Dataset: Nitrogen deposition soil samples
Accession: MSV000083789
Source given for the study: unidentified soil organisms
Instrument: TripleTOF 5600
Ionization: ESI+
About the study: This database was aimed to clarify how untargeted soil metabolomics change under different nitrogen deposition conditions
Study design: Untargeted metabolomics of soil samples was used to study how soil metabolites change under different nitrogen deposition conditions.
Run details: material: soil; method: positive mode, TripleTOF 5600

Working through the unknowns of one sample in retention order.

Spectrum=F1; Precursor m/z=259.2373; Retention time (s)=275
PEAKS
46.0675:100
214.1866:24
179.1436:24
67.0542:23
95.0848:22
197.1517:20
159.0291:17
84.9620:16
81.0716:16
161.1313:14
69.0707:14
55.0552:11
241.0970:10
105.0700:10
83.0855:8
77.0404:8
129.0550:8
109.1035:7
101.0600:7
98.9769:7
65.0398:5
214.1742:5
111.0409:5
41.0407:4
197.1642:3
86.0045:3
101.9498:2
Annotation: By mass alone: 83.0855 C6H11+, 69.0707 C5H9+, 55.0552 C4H7+. No confident formula. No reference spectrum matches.

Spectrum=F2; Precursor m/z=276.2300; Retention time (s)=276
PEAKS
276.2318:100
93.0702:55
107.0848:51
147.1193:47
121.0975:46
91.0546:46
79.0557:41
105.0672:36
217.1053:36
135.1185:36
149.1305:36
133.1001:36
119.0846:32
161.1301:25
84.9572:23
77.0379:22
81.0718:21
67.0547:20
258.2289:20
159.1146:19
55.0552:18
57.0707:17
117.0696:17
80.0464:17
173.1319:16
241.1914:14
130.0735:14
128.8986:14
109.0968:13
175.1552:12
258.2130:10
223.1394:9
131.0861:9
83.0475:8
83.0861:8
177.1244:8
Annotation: The ion is C18H30NO+. This scan alone may not settle the call.

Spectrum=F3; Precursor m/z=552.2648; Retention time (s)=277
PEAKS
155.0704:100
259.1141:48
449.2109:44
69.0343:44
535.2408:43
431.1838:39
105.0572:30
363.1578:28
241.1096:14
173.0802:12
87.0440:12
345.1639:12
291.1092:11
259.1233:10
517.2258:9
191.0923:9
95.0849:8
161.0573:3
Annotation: The ion is C24H42NO13+. Likely class: Carboxylic acids and derivatives. This scan alone may not settle the call.
Peak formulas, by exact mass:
- 69.0343 = C4H5O+
- 87.0440 = C4H7O2+
- 95.0849 = C7H11+
- 155.0704 = C8H11O3+
- 173.0802 = C8H13O4+
- 191.0923 = C8H15O5+
- 241.1096 = C15H15NO2+•
- 291.1092 = C12H19O8+
- 517.2258 = C24H37O12+ loss of H2O + NH3
- 535.2408 = C24H39O13+ loss of NH3
